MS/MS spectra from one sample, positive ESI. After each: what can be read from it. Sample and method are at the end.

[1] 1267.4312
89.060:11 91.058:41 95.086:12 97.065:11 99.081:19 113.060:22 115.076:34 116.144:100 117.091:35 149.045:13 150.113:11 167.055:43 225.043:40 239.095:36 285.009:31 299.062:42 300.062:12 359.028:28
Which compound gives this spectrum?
Low-mass fragments fit 150.113 C6H16NO3+, 116.144 C7H18N+, 89.060 C4H9O2+. Observed at 85.0 min.

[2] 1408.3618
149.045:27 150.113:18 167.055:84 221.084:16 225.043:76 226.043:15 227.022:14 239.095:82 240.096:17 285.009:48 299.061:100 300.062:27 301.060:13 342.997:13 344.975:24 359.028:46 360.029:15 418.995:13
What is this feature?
Reads as siloxane background ion. Observed at 84.6 min.

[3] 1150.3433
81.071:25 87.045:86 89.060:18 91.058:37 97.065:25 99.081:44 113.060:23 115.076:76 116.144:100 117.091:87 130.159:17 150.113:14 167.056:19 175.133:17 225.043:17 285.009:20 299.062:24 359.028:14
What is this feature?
Low-mass fragments fit 150.113 C6H16NO3+, 130.159 C8H20N+, 116.144 C7H18N+, 89.060 C4H9O2+, 87.045 C4H7O2+, 81.071 C6H9+. Commonly read as 89.060 (polyethylene glycol unit), though other structures fit. Observed at 84.8 min.

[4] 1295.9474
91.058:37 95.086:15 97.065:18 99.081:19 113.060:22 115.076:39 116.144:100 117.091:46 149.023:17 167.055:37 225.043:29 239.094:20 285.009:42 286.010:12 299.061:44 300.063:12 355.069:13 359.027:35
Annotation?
Low-mass fragments fit 116.144 C7H18N+. Observed at 85.0 min.

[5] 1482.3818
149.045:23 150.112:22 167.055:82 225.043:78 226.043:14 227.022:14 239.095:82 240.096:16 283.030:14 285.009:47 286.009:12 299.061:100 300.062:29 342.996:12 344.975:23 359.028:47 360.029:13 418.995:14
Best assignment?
Reads as siloxane background ion. Observed at 85.3 min.

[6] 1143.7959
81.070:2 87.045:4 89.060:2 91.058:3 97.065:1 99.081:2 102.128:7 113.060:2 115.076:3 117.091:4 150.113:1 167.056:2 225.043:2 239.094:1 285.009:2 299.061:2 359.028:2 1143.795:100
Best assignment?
Low-mass fragments fit 150.113 C6H16NO3+, 102.128 C6H16N+, 89.060 C4H9O2+, 87.045 C4H7O2+, 81.070 C6H9+. Commonly read as 89.060 (polyethylene glycol unit), though other structures fit. Observed at 84.5 min.

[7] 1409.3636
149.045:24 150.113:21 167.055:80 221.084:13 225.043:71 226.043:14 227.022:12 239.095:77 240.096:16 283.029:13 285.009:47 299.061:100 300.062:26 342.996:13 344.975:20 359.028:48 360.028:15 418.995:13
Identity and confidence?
Reads as siloxane background ion. Observed at 85.2 min.

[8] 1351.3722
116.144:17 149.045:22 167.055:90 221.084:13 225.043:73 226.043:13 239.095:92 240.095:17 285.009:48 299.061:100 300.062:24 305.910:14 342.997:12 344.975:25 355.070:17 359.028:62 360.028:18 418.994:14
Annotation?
Reads as siloxane background ion. Observed at 85.4 min.

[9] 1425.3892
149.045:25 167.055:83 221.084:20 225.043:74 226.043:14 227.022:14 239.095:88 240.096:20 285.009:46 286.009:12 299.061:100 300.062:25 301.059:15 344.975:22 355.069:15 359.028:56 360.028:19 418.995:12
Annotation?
Reads as siloxane background ion. Observed at 84.4 min.

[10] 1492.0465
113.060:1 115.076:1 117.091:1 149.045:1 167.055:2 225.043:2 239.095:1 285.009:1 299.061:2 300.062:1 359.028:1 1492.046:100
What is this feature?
Reads as siloxane background ion. Observed at 85.0 min.

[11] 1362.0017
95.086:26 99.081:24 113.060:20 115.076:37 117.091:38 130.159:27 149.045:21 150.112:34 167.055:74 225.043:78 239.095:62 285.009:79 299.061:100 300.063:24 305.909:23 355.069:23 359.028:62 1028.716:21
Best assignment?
Low-mass fragments fit 150.112 C6H16NO3+, 130.159 C8H20N+. Observed at 85.2 min.

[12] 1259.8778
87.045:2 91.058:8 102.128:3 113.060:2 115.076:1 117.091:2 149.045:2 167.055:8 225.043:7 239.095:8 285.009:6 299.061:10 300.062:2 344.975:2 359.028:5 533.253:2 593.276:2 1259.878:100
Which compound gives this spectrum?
Reads as siloxane background ion. Observed at 85.5 min.

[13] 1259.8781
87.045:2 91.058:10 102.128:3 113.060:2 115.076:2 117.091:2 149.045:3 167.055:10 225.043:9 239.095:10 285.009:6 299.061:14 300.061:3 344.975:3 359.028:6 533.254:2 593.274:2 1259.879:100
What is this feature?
Reads as siloxane background ion. Observed at 84.5 min.

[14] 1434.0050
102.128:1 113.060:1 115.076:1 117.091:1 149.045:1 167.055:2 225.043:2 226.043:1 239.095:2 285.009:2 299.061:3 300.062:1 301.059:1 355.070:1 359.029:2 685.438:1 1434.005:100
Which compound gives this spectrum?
Reads as siloxane background ion. Observed at 85.2 min.

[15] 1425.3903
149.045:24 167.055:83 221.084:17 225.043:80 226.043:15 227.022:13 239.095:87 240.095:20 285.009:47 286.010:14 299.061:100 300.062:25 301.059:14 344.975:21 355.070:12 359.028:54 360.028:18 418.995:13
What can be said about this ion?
Reads as siloxane background ion. Observed at 84.9 min.

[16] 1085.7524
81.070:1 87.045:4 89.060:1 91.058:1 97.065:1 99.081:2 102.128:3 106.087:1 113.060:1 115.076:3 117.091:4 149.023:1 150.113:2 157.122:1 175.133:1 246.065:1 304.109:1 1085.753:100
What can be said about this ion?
Low-mass fragments fit 150.113 C6H16NO3+, 106.087 C4H12NO2+, 102.128 C6H16N+, 89.060 C4H9O2+, 87.045 C4H7O2+. Commonly read as 89.060 (polyethylene glycol unit), though other structures fit. Observed at 84.8 min.

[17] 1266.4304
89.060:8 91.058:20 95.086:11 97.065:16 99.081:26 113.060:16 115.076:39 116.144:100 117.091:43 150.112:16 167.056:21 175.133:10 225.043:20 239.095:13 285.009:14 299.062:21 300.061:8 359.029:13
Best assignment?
Low-mass fragments fit 150.112 C6H16NO3+, 116.144 C7H18N+, 89.060 C4H9O2+. Observed at 84.6 min.

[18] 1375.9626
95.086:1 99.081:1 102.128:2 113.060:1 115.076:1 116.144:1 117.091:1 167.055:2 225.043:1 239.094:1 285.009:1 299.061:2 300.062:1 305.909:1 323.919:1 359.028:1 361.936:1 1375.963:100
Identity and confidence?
Reads as siloxane background ion. Observed at 85.1 min.

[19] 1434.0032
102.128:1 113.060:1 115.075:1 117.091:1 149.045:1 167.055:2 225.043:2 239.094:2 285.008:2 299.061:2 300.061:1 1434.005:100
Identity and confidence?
Reads as siloxane background ion. Observed at 84.5 min.

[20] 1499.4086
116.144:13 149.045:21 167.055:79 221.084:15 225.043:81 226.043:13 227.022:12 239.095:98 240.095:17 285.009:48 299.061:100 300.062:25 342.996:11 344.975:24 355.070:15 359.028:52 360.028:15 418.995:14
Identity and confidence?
Reads as siloxane background ion. Observed at 84.6 min.

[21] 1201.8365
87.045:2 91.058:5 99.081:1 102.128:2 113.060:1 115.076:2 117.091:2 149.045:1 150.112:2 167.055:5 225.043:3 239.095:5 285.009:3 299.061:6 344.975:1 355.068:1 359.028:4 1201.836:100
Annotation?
Reads as siloxane background ion. Observed at 85.1 min.

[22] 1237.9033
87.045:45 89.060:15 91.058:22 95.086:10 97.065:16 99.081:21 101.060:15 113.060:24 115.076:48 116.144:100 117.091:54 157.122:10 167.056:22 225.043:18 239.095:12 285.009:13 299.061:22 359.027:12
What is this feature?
Low-mass fragments fit 116.144 C7H18N+, 95.086 C7H11+, 89.060 C4H9O2+, 87.045 C4H7O2+. Observed at 84.7 min.

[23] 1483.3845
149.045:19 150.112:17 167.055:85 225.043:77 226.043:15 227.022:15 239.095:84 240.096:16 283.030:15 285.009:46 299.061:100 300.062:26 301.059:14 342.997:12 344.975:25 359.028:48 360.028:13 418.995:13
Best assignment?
Reads as siloxane background ion. Observed at 84.9 min.

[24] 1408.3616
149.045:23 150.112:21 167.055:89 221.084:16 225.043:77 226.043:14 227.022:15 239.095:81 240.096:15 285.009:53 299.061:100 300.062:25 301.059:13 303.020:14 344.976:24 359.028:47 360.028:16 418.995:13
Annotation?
Reads as siloxane background ion. Observed at 85.5 min.

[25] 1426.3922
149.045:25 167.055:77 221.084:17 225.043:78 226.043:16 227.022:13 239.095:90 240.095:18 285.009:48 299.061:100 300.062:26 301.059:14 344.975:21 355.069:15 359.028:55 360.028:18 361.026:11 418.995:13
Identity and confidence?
Reads as siloxane background ion. Observed at 85.4 min.

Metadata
Species: Theonella swinhoei
MS platform: Q Exactive
Strain: yellow chemotype
Study: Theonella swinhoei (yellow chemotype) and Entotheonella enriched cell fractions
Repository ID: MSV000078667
